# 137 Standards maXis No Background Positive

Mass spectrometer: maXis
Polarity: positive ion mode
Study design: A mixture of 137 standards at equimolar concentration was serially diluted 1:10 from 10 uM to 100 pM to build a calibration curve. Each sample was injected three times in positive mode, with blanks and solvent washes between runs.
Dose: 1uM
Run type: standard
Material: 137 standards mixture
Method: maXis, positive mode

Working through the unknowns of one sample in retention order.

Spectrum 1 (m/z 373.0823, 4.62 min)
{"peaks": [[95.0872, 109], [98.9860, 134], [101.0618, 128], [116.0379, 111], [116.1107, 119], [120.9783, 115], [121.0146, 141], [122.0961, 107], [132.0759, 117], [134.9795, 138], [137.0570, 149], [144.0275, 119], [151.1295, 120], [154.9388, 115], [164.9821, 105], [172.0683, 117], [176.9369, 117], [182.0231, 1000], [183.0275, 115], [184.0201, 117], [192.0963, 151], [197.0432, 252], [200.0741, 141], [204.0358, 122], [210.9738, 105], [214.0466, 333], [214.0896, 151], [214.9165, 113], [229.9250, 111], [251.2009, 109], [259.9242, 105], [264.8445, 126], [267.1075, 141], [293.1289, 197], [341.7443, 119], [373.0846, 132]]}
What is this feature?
Tentatively penicillin v, CC1(C)SC2C(NC(=O)COc3ccccc3)C(=O)N2C1C(=O)O or a related isomer (C16H18N2O5S, [M+Na]+).

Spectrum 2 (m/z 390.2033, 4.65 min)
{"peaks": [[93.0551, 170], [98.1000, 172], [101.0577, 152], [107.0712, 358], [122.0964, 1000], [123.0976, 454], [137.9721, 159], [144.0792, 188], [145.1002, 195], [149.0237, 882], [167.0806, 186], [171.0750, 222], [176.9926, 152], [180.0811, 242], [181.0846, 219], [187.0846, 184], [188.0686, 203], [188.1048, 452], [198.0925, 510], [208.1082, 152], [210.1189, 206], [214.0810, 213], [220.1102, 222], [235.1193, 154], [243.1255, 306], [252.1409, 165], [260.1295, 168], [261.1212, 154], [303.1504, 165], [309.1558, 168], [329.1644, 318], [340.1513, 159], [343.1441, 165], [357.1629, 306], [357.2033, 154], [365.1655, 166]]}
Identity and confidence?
[M+Na]+ of C23H29NO3; best candidate, uncertain: Propiverine, CCCOC(C(=O)OC1CCN(C)CC1)(c1ccccc1)c1ccccc1.

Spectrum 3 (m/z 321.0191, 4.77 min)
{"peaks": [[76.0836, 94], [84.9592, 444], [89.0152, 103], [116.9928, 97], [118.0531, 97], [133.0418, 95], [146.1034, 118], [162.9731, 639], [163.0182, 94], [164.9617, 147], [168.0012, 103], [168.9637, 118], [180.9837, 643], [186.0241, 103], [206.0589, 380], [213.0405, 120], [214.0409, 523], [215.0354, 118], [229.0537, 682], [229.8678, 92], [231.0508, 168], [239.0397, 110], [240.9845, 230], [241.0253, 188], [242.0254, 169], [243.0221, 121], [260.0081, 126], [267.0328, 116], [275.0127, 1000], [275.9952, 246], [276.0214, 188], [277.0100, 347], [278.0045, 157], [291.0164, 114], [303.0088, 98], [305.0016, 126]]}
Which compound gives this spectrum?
Losses from the precursor: CH2O2 to 275.0127. [M+H]+ of C15H10Cl2N2O2; best candidate, uncertain: lorazepam, O=C1Nc2ccc(Cl)cc2C(c2ccccc2Cl)=NC1O.

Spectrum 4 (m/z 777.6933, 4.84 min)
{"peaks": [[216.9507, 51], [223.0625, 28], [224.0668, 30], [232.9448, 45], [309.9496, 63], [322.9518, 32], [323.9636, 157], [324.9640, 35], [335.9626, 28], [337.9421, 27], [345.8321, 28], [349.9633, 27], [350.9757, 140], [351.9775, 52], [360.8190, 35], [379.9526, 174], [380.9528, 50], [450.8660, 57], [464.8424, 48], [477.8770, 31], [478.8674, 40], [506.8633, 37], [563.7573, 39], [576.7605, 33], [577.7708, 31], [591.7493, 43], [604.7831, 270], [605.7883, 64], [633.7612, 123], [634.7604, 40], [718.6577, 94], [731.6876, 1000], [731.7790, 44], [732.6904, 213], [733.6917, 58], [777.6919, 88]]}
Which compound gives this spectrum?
Losses from the precursor: CH2O2 to 731.6876. The ion is C47H94NaO6+.

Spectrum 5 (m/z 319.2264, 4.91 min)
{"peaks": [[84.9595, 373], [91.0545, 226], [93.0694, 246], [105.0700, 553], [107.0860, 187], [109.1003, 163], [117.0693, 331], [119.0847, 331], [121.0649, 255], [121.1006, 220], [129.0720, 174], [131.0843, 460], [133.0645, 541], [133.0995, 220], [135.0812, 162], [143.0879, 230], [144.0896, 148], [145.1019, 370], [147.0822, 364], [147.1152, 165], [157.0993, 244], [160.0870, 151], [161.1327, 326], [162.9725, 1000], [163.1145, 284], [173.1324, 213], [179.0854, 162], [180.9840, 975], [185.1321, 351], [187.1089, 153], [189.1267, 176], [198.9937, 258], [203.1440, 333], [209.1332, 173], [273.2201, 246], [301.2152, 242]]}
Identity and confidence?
Losses from the precursor: H2O to 301.2152, CH2O2 to 273.2201. Likely formula C20H30O3 ([M+H]+, ion C20H31O3+).

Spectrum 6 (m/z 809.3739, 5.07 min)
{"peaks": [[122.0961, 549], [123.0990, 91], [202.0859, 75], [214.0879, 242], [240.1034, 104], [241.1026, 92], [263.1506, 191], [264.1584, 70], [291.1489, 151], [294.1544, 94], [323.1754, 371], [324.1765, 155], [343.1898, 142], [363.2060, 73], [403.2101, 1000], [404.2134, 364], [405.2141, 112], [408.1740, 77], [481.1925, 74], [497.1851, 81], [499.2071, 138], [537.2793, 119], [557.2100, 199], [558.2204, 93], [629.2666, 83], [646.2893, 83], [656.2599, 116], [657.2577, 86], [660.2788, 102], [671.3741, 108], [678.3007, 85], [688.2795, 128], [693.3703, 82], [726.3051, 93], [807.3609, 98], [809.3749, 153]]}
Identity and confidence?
Likely formula C45H52N4O10 ([M+H]+, ion C45H53N4O10+). This scan alone may not settle the call.
Candidates for C45H52N4O10 [M+H]+, with the chance of each: 0.12 CCC1=CC2CN(C1)Cc1c([nH]c3ccccc13)C(C(=O)OC)(c1cc3c(cc1OC)N(C)C1C(O)(C(=O)OC)C(OC(C)=O)C4(CC(=O)O)C=CCN5CCC31C54)C2 (in silico) | 0.88 not listed

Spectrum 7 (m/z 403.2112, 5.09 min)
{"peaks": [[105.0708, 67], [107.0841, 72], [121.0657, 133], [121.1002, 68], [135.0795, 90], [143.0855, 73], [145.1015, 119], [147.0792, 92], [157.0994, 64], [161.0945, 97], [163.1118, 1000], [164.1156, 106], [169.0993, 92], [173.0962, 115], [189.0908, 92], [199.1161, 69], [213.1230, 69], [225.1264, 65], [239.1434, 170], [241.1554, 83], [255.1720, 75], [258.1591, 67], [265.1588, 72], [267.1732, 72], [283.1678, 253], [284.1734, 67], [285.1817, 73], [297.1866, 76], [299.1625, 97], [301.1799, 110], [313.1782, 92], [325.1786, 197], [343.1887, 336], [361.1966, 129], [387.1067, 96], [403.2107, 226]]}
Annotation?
Losses from the precursor: C2H4O2 to 343.1887. Likely formula C23H30O6 ([M+H]+, ion C23H31O6+). Class: Steroids and steroid derivatives.
Candidates for C23H30O6 [M+H]+, with the chance of each: 0.30 Cortisone acetate, CC(=O)OCC(=O)C1(O)CCC2C3CCC4=CC(=O)CCC4(C)C3C(=O)CC21C | 0.15 CC(=O)OC1(C(=O)CO)CCC2C3CCC4=CC(=O)CCC4(C)C3C(=O)CC21C | 0.55 not listed

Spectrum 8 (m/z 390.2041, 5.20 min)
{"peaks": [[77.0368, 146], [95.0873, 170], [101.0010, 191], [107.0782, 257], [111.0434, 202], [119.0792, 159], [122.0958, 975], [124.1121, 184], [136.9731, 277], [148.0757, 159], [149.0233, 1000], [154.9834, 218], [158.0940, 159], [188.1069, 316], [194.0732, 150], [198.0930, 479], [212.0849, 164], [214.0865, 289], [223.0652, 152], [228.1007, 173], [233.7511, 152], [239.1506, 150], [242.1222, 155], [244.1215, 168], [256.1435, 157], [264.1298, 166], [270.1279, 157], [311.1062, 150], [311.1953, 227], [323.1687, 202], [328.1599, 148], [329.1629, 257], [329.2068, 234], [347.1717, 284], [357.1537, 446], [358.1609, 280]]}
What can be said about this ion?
Fragments with one fitting formula: 124.1121 C8H14N+, 122.0958 C8H12N+, 111.0434 C6H7O2+. No confident formula. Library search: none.
